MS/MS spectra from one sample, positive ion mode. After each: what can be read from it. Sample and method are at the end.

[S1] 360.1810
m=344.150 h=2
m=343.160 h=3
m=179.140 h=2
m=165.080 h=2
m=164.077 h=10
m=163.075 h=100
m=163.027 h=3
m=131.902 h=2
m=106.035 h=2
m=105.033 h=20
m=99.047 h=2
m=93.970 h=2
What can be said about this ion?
Composition C20H26NO5+; not identified further. A better scan would help confirm this. It comes off at 9.8 min.
Annotated peaks: 105.033 C7H5O+; 163.075 C10H11O2+ (C10H15NO3 lost)

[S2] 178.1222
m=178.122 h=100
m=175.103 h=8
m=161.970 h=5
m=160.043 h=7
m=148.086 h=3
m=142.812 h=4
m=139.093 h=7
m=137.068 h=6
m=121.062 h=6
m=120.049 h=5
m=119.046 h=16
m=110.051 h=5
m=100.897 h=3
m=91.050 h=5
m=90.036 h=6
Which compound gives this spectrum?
Composition C11H16NO+; not identified further. A better scan would help confirm this. It comes off at 9.9 min.

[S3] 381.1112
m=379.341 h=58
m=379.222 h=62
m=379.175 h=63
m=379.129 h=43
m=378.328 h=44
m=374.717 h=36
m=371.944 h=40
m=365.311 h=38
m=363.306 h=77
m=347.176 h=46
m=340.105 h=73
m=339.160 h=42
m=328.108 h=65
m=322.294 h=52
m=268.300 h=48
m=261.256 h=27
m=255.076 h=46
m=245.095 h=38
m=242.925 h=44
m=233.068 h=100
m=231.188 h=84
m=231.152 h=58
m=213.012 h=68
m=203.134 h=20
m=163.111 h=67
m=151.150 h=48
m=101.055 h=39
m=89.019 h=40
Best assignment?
Tentative composition C20H22KO5+. This ion alone may not settle the call. Some main peaks are unassigned, so the spectrum may be mixed. It comes off at 9.7 min.

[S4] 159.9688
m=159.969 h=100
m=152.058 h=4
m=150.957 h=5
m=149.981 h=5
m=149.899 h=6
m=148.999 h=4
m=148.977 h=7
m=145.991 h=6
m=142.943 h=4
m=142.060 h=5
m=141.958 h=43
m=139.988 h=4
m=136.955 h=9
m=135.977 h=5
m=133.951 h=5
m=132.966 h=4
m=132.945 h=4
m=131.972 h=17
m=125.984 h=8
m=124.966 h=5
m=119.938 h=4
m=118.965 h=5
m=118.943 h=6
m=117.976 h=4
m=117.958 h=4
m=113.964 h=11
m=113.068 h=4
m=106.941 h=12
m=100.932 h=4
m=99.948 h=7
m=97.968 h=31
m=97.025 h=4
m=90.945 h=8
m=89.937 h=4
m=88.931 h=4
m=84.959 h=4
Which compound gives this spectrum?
Reads as inorganic or metal-containing ion. It comes off at 10.0 min.

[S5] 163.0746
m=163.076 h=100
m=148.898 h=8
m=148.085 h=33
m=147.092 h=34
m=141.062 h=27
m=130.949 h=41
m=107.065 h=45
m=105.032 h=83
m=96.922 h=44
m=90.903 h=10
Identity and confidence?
Tentative composition C10H11O2+. A better scan would help confirm this. Some main peaks are unassigned, so the spectrum may be mixed. It comes off at 9.8 min.

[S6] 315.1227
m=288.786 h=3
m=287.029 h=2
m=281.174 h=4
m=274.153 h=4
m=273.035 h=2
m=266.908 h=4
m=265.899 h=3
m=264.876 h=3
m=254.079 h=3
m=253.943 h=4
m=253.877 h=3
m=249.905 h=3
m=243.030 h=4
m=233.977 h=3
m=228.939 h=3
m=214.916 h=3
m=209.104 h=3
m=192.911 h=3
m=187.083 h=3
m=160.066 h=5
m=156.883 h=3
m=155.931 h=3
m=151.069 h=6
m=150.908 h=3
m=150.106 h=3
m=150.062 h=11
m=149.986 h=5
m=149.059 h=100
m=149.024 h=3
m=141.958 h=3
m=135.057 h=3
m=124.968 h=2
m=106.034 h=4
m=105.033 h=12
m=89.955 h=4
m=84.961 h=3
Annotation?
Tentatively Diethylene glycol dibenzoate, O=C(OCCOCCOC(=O)c1ccccc1)c1ccccc1 or a related isomer (C18H18O5, [M+H]+). It comes off at 10.0 min.
Chance of each structure for C18H18O5 [M+H]+: Diethylene glycol dibenzoate, O=C(OCCOCCOC(=O)c1ccccc1)c1ccccc1, p=0.43; none of these, p=0.57
Annotated peaks: 105.033 C7H5O+; 149.059 C9H9O2+ (C9H10O3 lost)

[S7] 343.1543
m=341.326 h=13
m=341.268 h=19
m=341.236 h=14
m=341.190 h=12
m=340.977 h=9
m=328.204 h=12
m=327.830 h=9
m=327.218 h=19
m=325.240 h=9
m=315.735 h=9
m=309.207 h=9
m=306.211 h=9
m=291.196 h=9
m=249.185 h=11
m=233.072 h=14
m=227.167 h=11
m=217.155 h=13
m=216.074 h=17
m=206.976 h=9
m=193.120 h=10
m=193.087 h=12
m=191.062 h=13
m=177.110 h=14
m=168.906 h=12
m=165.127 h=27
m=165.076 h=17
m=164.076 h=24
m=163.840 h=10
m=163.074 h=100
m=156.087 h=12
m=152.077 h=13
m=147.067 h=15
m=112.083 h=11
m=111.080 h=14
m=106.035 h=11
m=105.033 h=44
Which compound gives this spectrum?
Tentatively Di(propylene glycol) dibenzoate, CC(COCC(C)OC(=O)c1ccccc1)OC(=O)c1ccccc1 or a related isomer (C20H22O5, [M+H]+). Some main peaks are unassigned, so the spectrum may be mixed. It comes off at 9.7 min.

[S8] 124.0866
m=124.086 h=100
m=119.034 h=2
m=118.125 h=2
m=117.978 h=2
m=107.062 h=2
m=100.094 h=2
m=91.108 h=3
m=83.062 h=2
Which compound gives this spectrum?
Tentative composition C6H10N3+. It comes off at 9.8 min.

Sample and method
Organism or sample type: Homo sapiens
MS platform: maXis
Study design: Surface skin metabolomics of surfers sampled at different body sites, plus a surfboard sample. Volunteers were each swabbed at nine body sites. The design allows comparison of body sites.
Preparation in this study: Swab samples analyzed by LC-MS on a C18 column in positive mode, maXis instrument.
Method: C18 column, positive mode, maXis
Material: swab, mouth
Study: Surferbiome London
Keywords: surferbiome, american gut
